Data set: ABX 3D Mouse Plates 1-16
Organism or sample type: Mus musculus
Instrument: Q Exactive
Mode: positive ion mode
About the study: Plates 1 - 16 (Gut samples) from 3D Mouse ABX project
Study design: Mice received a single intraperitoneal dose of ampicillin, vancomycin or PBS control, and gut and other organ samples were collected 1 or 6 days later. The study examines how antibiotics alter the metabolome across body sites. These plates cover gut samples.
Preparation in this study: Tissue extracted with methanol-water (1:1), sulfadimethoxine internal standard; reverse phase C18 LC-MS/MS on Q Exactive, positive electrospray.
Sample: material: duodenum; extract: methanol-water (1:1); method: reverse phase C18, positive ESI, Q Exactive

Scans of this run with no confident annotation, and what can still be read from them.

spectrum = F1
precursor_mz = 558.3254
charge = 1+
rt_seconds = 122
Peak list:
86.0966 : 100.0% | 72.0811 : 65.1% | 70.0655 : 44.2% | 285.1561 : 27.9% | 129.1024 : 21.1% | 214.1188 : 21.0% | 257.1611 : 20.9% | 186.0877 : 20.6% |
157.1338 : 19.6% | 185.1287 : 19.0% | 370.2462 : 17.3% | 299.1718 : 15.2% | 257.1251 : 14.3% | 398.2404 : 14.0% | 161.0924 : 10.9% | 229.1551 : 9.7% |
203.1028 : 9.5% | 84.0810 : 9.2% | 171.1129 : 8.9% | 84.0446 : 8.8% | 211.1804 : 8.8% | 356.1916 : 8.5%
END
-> Best ion formula, uncertain: C24H44N7O8+. This ion alone may not settle the call. Confidence 0.66.

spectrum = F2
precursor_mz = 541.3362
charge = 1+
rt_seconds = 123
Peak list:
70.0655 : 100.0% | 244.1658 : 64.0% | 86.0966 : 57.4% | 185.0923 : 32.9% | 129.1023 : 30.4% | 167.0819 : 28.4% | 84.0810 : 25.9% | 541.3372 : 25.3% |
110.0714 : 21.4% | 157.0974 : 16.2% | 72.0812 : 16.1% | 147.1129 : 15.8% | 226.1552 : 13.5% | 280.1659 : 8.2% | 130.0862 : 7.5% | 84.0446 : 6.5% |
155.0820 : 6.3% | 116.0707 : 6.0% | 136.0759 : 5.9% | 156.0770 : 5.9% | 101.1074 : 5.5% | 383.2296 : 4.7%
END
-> C25H45N6O7+; most likely C25H44N6O7 as [M+H]+. No structure assigned. Confidence 0.82.

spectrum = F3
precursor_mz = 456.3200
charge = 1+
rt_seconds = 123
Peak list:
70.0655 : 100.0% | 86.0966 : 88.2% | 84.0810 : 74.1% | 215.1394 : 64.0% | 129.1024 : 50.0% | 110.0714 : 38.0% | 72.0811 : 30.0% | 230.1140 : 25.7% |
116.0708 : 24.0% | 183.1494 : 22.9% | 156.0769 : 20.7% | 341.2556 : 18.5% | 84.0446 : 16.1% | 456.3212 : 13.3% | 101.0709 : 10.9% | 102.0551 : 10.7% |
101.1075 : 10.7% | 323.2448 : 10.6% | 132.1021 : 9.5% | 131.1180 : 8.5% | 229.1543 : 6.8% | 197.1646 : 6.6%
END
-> Peaks explained: 86.0966 C5H12N+, 84.0810 C5H10N+, 70.0655 C4H8N+. C22H42N5O5+; most likely C22H41N5O5 as [M+H]+. No structure assigned. Confidence 0.90.
Ranked candidates for C22H41N5O5 [M+H]+: CC(C)CC(NC(=O)C(NC(=O)C(N)CCCCN)C(C)C)C(=O)N1CCCC1C(=O)O (in silico) (0.07) | CCC(C)C(NC(=O)C(NC(=O)C(N)CCCCN)C(C)C)C(=O)N1CCCC1C(=O)O (in silico) (0.06) | something else (0.87)

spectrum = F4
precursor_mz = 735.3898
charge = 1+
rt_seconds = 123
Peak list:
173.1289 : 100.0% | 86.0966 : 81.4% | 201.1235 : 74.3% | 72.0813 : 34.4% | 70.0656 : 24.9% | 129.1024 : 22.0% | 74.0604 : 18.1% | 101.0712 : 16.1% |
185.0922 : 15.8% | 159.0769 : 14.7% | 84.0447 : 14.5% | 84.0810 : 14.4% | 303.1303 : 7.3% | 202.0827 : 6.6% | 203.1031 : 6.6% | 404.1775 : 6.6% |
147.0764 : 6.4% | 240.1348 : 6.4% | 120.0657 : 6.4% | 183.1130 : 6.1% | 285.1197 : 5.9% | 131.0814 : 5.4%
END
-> Low-mass fragments fit 173.1289 C8H17N2O2+, 86.0966 C5H12N+, 72.0813 C4H10N+. Commonly read as 86.0966 (leucine or isoleucine immonium), though other structures fit. No formula scored well. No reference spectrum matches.

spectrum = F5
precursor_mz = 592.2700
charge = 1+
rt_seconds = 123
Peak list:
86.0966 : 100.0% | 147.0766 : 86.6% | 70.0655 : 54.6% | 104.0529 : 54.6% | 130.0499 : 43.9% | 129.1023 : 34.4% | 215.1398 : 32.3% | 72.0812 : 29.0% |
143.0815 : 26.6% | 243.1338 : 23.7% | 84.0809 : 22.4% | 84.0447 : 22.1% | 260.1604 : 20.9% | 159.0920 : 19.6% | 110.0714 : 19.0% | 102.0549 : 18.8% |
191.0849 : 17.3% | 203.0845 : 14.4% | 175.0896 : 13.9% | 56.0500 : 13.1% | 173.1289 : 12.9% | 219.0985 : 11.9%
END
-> Best ion formula, uncertain: C26H38N7O9+. This ion alone may not settle the call. Confidence 0.63.

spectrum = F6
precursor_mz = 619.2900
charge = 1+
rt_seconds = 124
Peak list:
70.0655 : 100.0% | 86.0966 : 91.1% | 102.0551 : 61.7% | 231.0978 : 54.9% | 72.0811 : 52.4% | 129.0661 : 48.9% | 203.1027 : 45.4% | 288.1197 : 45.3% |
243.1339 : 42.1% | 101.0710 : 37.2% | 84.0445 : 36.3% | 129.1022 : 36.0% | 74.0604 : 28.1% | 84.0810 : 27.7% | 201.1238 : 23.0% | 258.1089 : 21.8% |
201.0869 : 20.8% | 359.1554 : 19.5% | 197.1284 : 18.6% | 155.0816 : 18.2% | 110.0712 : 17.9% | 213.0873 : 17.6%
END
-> Low-mass fragments fit 102.0551 C4H8NO2+, 86.0966 C5H12N+, 70.0655 C4H8N+. Commonly read as 86.0966 (leucine or isoleucine immonium), 70.0655 (proline immonium), though other structures fit. No formula scored well. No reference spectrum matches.

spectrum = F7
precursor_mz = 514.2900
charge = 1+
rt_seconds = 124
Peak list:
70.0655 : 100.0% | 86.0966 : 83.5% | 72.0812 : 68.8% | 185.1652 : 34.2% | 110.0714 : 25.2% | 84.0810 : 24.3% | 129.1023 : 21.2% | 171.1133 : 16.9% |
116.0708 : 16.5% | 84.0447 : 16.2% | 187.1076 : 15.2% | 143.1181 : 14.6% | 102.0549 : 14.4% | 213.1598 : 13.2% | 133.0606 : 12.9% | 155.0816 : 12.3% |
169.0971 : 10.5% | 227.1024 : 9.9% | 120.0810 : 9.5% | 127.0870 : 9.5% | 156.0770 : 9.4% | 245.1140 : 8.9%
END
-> Low-mass fragments fit 86.0966 C5H12N+, 72.0812 C4H10N+, 70.0655 C4H8N+. Commonly read as 86.0966 (leucine or isoleucine immonium), 70.0655 (proline immonium), though other structures fit. No formula scored well. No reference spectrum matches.

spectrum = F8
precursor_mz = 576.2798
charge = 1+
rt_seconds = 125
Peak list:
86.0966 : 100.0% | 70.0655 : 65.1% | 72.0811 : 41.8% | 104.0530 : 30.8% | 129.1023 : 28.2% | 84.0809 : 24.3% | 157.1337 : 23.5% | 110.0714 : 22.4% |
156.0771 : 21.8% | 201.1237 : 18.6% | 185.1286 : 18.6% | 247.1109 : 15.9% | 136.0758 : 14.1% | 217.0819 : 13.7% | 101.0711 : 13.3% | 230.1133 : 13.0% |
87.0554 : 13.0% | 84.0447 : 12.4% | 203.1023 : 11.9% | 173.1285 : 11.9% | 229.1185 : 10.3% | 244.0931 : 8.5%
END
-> Peaks explained: 86.0966 C5H12N+, 72.0811 C4H10N+, 70.0655 C4H8N+. Best ion formula, uncertain: C23H42N7O8S+. Confidence 0.69.

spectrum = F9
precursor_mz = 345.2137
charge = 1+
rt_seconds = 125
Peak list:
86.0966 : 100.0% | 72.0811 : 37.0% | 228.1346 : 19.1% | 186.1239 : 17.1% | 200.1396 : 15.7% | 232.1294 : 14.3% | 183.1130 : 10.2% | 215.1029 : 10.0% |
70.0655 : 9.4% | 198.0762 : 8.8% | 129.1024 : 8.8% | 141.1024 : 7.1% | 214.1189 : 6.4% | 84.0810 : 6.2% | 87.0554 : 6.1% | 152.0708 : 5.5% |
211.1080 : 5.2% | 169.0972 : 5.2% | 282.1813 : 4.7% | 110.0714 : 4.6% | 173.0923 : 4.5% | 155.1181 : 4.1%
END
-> [M+H]+ of C15H28N4O5; a weak lead is Ile-Asn-Val, CCC(C)C(N)C(=O)NC(CC(N)=O)C(=O)NC(C(=O)O)C(C)C or something close to it. Class: Polypeptides. Confidence 0.52.
Ranked candidates for C15H28N4O5 [M+H]+: Ile-Asn-Val, CCC(C)C(N)C(=O)NC(CC(N)=O)C(=O)NC(C(=O)O)C(C)C (0.38) | Leu-Asn-Val, CC(C)CC(N)C(=O)NC(CC(N)=O)C(=O)NC(C(=O)O)C(C)C (0.07) | something else (0.55)

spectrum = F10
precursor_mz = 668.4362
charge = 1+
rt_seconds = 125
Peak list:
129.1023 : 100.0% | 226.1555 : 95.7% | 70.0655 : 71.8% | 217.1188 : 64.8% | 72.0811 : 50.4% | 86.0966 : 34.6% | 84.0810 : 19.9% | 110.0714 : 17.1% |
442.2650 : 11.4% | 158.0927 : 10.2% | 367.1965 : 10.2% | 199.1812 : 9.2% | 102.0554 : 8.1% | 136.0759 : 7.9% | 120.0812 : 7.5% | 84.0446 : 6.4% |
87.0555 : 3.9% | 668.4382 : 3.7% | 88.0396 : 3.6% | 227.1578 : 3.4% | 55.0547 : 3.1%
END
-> Low-mass fragments fit 86.0966 C5H12N+, 72.0811 C4H10N+, 70.0655 C4H8N+. Commonly read as 86.0966 (leucine or isoleucine immonium), 70.0655 (proline immonium), though other structures fit. No formula scored well. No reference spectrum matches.

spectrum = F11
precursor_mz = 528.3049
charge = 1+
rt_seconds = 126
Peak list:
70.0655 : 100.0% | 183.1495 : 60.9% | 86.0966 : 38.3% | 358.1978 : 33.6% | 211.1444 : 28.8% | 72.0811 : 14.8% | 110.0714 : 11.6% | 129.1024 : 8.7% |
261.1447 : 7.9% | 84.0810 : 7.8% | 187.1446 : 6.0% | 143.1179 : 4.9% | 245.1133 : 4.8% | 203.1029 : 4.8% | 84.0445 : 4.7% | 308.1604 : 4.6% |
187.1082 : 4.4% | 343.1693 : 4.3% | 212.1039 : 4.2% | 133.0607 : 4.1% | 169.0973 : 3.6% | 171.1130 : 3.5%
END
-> Fragment formulas: 358.1978 C16H28N3O6+, 183.1495 C10H19N2O+, 86.0966 C5H12N+, 70.0655 C4H8N+. Best ion formula, uncertain: C24H42N5O8+. Confidence 0.70.

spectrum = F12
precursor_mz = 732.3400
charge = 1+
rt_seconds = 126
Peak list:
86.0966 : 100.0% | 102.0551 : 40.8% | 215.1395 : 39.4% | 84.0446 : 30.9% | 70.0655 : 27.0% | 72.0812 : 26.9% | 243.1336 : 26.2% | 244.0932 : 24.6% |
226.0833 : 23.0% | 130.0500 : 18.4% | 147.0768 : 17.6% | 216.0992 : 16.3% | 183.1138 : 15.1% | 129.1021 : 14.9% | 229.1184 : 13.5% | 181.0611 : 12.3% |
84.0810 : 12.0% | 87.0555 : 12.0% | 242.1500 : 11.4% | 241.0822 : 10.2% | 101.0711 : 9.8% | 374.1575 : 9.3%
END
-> Best ion formula, uncertain: C30H50N7O14+. Confidence 0.67.

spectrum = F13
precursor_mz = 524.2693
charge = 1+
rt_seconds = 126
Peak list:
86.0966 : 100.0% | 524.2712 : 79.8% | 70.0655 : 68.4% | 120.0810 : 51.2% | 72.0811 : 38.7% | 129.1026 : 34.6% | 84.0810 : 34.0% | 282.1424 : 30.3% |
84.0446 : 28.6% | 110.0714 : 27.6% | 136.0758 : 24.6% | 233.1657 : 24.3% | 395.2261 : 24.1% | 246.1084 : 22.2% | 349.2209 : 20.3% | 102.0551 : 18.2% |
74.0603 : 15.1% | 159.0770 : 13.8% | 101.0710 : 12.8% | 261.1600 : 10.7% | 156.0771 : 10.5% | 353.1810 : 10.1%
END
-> Precursor loses C5H7NO3 to 395.2261. C22H39N5NaO8+; most likely C22H39N5O8 as [M+Na]+. No structure assigned. This scan alone may not settle the call. Confidence 0.82.

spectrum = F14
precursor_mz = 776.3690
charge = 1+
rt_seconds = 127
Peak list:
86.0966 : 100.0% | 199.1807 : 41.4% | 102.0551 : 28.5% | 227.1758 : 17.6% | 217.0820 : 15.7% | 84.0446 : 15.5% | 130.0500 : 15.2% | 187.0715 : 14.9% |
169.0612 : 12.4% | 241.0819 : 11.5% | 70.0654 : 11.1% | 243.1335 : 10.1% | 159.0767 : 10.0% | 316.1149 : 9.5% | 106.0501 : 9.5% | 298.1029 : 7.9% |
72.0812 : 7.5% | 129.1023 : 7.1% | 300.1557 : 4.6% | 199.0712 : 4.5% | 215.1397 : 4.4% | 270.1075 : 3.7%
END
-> Low-mass fragments fit 102.0551 C4H8NO2+, 86.0966 C5H12N+, 84.0446 C4H6NO+. Commonly read as 86.0966 (leucine or isoleucine immonium), 84.0446 (glutamate or glutamine fragment), though other structures fit. No formula scored well. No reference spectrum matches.

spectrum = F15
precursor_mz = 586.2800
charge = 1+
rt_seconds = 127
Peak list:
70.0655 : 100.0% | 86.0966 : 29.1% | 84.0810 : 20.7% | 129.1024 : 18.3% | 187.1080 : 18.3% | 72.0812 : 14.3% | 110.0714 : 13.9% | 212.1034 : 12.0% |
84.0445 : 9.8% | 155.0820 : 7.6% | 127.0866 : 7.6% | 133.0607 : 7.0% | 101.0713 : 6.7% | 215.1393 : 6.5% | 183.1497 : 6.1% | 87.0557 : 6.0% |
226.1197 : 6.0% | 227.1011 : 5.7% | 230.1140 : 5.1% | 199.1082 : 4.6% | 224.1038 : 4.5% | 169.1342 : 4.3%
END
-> Low-mass fragments fit 86.0966 C5H12N+, 84.0810 C5H10N+, 70.0655 C4H8N+. Commonly read as 86.0966 (leucine or isoleucine immonium), 84.0810 (lysine or pipecolate immonium), 70.0655 (proline immonium), though other structures fit. Formula candidates: C27H44N3O9S+, score 0.27. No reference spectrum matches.

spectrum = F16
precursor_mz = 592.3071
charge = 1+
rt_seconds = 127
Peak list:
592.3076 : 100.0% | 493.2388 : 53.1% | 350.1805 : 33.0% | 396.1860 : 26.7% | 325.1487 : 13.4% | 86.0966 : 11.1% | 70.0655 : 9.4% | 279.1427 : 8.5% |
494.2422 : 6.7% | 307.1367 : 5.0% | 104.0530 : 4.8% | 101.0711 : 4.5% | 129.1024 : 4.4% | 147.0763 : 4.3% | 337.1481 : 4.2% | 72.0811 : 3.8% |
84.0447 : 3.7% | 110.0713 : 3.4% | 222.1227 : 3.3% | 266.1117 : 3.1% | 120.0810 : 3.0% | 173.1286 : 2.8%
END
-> Fragments: 493.2388 C20H34N6NaO7+, 325.1487 C12H22N4NaO5+. Best ion formula, uncertain: C25H43N7NaO8+. Confidence 0.59.

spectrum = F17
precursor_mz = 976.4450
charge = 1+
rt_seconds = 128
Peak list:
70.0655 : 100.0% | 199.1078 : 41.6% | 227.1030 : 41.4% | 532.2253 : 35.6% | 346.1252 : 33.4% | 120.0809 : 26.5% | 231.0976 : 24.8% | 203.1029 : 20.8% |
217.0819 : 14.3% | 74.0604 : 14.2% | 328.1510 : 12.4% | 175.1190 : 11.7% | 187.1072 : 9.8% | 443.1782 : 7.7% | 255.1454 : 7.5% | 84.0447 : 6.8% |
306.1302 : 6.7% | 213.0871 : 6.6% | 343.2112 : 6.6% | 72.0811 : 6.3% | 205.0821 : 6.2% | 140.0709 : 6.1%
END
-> C41H62N13O15+; most likely C41H61N13O15 as [M+H]+. No structure assigned. This scan alone may not settle the call. Confidence 0.72.
Ranked candidates for C41H61N13O15 [M+H]+: CC(N)C(=O)NCC(=O)NC(Cc1ccccc1)C(=O)NC(C)C(=O)NCC(=O)NC(CC(=O)O)C(=O)NC(CC(=O)O)C(=O)NC(C)C(=O)N1CCCC1C(=O)NC(CCCN=C(N)N)C(=O)O (0.21) | something else (0.79)

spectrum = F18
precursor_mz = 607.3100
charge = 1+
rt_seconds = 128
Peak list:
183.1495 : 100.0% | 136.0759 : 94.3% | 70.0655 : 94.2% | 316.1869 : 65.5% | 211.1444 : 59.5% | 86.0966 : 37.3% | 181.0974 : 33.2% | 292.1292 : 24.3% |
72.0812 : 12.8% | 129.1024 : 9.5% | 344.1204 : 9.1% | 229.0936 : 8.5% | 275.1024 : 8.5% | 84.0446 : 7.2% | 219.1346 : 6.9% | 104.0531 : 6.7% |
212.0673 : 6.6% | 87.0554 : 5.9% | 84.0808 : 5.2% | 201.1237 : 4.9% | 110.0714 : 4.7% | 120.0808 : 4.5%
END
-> C28H43N6O9+; most likely C28H42N6O9 as [M+H]+. No structure assigned. Confidence 0.88.

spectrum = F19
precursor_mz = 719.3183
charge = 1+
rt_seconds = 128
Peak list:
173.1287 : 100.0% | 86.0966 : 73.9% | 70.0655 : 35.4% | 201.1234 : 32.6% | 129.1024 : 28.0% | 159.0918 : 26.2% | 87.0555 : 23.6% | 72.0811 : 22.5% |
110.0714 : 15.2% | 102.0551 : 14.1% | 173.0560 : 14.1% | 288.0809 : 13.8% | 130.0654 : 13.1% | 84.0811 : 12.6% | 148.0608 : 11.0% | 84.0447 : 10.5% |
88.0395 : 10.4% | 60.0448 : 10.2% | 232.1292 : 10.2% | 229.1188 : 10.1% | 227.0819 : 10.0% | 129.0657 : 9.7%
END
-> Peaks explained: 201.1234 C9H17N2O3+, 173.1287 C8H17N2O2+, 86.0966 C5H12N+, 70.0655 C4H8N+. Best ion formula, uncertain: C28H47N8O14+. Confidence 0.69.

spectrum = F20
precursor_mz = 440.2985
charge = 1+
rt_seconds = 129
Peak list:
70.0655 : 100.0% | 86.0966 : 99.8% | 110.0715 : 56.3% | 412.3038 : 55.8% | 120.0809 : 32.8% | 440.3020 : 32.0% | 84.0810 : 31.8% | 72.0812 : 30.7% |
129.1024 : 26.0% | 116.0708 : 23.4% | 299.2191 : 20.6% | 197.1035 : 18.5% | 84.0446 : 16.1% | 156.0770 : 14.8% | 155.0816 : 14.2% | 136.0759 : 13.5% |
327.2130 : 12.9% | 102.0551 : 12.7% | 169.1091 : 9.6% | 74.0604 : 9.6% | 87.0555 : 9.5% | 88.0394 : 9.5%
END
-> Precursor loses CO to 412.3038. Best ion formula, uncertain: C20H38N7O4+. This ion alone may not settle the call. Confidence 0.70.

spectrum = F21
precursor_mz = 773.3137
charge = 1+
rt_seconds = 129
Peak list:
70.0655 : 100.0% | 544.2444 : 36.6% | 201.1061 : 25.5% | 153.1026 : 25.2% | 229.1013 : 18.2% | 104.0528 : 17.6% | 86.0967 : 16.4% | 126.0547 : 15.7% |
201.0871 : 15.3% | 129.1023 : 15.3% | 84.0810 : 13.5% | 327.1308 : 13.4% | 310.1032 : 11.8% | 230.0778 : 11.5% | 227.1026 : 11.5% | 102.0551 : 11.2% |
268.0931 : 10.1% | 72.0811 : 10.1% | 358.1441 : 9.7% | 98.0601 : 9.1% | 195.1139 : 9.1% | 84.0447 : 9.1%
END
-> Low-mass fragments fit 153.1026 C8H13N2O+, 86.0967 C5H12N+, 70.0655 C4H8N+. Commonly read as 70.0655 (proline immonium), though other structures fit. No formula scored well. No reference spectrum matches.

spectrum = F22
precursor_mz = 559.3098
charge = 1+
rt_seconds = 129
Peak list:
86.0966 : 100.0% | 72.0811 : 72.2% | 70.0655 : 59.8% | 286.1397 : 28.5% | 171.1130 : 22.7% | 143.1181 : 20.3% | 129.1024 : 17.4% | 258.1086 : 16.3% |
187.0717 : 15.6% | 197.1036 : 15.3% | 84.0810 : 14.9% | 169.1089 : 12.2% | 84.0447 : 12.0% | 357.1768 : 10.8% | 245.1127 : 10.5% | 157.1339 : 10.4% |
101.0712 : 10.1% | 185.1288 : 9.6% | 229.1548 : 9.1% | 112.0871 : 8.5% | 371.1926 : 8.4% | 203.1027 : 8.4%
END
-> Best ion formula, uncertain: C24H43N6O9+. Confidence 0.69.
